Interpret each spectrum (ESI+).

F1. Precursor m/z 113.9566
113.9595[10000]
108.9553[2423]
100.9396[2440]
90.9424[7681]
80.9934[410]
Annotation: Reads as inorganic or metal-containing ion. A better scan would help confirm this. Observed at 2.5 min.

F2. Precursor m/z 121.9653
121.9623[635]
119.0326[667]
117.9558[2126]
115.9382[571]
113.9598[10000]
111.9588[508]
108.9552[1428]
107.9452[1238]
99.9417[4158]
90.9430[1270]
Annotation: Reads as inorganic or metal-containing ion. Observed at 3.7 min.

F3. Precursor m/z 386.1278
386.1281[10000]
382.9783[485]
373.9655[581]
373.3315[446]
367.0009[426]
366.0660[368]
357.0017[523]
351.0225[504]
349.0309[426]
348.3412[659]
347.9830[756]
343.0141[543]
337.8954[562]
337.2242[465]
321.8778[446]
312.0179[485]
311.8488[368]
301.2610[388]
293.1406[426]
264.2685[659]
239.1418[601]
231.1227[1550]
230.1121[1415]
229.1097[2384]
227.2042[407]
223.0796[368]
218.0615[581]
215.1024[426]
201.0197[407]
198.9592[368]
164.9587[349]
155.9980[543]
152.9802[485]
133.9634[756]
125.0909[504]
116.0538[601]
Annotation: No confident formula. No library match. Observed at 3.8 min.

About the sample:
Species: Homo sapiens
Mass spectrometer: maXis
Run type: standard
Data set: DrugMetabolism
